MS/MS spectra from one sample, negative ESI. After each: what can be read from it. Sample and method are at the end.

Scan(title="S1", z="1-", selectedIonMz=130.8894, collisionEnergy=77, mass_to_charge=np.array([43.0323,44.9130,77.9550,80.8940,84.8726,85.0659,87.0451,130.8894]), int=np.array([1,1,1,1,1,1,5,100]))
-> Unknown. Observed at 470 s.

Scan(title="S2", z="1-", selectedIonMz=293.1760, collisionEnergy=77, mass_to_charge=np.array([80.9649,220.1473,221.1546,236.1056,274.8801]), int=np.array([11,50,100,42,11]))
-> Tentative formulas, best first: C17H25O4-, score 0.88. Observed at 471 s.

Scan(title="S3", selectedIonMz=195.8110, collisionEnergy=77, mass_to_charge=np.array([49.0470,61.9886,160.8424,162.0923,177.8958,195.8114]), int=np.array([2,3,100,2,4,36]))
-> Likely inorganic or metal-containing ion. Observed at 464 s.

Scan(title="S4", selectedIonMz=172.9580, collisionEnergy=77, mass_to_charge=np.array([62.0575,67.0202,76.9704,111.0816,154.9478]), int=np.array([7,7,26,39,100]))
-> Likely inorganic or metal-containing ion. The spectrum may be mixed. Observed at 472 s.

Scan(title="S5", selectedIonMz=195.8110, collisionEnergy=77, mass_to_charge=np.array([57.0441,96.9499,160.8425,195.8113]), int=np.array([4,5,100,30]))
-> Likely inorganic or metal-containing ion. This scan alone may not settle the call. Observed at 475 s.

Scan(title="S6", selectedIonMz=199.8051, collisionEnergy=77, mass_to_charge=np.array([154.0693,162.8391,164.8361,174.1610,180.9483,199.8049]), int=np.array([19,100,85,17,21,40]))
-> Likely inorganic or metal-containing ion. This scan alone may not settle the call. Observed at 473 s.

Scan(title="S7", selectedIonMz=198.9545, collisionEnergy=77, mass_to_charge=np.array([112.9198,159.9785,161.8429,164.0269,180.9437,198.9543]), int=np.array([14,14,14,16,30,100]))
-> Likely inorganic or metal-containing ion. Observed at 466 s.

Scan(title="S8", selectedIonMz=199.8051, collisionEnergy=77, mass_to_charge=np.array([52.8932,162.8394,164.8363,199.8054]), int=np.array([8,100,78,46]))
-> Likely inorganic or metal-containing ion. This scan alone may not settle the call. Observed at 468 s.

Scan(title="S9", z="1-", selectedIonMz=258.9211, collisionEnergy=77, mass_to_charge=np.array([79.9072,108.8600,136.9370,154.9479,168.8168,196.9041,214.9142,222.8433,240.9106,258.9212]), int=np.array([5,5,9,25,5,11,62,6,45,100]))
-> Likely inorganic or metal-containing ion. Observed at 476 s.

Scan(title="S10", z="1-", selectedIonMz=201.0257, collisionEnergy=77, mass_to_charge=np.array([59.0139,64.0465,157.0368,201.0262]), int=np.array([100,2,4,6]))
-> Tentative formulas, best first: C5H13O4S2-, score 0.20. Observed at 466 s.

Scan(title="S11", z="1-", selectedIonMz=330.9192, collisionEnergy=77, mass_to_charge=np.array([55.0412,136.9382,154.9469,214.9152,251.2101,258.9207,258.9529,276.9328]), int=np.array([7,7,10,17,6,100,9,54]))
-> Likely inorganic or metal-containing ion. Observed at 475 s.

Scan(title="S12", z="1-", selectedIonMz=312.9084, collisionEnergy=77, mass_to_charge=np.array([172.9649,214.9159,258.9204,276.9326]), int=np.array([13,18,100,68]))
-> Probably not a sample metabolite as such: silver adduct ion, AgC8H4N3O2S-. Observed at 465 s.

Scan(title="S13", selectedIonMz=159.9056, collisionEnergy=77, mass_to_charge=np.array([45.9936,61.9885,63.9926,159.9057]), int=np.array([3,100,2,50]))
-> Likely inorganic or metal-containing ion. This scan alone may not settle the call. Observed at 465 s.

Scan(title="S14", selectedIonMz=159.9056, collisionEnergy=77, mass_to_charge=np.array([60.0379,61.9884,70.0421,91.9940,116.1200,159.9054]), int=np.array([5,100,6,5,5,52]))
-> Likely inorganic or metal-containing ion. This scan alone may not settle the call. Observed at 469 s.

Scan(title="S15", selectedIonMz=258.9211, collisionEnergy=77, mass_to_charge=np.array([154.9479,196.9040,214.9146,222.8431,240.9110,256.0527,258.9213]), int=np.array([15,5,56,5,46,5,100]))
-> Likely inorganic or metal-containing ion. Observed at 468 s.

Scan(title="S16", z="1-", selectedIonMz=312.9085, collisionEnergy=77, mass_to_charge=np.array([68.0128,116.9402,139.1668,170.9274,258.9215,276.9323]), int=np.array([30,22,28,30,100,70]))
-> Likely inorganic or metal-containing ion. Observed at 472 s.

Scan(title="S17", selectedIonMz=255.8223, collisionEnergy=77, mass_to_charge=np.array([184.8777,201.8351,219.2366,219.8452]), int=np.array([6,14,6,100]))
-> Likely inorganic or metal-containing ion. Observed at 468 s.

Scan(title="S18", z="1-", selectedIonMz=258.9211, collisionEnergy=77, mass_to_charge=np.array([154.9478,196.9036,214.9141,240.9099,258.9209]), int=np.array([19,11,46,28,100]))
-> Likely inorganic or metal-containing ion. Observed at 472 s.

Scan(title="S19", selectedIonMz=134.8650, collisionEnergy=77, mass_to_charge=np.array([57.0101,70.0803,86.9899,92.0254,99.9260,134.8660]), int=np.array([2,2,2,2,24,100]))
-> Likely inorganic or metal-containing ion. This scan alone may not settle the call. The spectrum may be mixed. Observed at 467 s.

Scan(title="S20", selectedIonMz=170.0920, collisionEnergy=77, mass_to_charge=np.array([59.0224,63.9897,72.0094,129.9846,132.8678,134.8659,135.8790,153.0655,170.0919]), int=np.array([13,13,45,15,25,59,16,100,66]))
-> Losses from the precursor: NH3 to 153.0655. Observed at 464 s.

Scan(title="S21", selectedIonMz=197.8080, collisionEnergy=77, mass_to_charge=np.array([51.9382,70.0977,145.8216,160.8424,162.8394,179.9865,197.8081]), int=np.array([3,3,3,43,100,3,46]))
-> Likely inorganic or metal-containing ion. Observed at 467 s.

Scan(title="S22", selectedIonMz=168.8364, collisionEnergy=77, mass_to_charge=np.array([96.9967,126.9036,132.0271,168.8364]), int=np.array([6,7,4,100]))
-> Likely inorganic or metal-containing ion. This scan alone may not settle the call. Observed at 469 s.

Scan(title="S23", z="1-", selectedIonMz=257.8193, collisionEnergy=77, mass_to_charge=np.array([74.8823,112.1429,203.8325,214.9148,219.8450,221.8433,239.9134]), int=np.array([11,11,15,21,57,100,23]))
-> Likely inorganic or metal-containing ion. Observed at 468 s.

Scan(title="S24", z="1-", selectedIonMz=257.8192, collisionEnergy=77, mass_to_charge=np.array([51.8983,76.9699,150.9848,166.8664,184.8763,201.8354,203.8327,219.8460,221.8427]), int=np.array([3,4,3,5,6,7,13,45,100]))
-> Likely inorganic or metal-containing ion. Observed at 464 s.

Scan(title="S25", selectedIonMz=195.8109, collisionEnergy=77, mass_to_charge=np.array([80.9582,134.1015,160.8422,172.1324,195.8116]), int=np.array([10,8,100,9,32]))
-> Likely inorganic or metal-containing ion. Observed at 471 s.

Scan(title="S26", selectedIonMz=117.0194, collisionEnergy=77, mass_to_charge=np.array([49.9470,59.0137,73.0296,79.8957,99.0092,99.9261,117.0196]), int=np.array([6,7,100,5,8,12,24]), annotation=["","C2H3O2- acetate or sugar cross-ring ion","C3H5O2-","","C4H3O3-","","C4H5O4- precursor"])
-> [M-H]- of C4H6O4, probably Succinic acid, O=C(O)CCC(=O)O. Observed at 466 s.
Possible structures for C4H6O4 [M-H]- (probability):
Succinic acid, O=C(O)CCC(=O)O, p=76%
something else, p=24%

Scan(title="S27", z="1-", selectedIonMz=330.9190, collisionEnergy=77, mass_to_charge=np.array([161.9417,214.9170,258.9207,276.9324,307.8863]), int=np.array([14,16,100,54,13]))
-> Likely inorganic or metal-containing ion. Observed at 465 s.

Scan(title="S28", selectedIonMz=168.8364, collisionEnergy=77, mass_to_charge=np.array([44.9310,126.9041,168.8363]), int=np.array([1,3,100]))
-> Likely inorganic or metal-containing ion. This scan alone may not settle the call. Observed at 466 s.

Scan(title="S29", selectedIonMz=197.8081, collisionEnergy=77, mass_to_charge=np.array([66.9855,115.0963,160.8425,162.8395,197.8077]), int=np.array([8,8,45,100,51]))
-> Likely inorganic or metal-containing ion. This scan alone may not settle the call. Observed at 471 s.

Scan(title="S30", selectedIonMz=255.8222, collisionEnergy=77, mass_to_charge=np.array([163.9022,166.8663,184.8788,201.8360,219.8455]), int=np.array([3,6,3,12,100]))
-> Likely inorganic or metal-containing ion. Observed at 464 s.

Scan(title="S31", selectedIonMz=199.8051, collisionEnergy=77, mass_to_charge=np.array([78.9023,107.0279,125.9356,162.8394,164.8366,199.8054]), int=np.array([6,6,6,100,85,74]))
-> Likely inorganic or metal-containing ion. Observed at 464 s.

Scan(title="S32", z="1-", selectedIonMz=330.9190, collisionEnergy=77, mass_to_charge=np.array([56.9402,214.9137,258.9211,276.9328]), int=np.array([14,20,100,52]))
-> Likely inorganic or metal-containing ion. Observed at 472 s.

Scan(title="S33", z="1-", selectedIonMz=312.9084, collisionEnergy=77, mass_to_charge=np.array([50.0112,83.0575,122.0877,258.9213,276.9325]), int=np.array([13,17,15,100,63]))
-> Likely inorganic or metal-containing ion. Observed at 469 s.

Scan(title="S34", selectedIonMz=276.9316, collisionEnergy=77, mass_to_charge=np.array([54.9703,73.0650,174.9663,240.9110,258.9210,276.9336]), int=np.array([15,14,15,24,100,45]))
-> Likely inorganic or metal-containing ion. Observed at 469 s.

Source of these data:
Organism: Escherichia coli
MS platform: Thermo Orbitrap Exploris 240
Time: 2 h
Strain: clinical isolate
Material: bacterial cell pellet
Treatment: untreated growth control
Sample: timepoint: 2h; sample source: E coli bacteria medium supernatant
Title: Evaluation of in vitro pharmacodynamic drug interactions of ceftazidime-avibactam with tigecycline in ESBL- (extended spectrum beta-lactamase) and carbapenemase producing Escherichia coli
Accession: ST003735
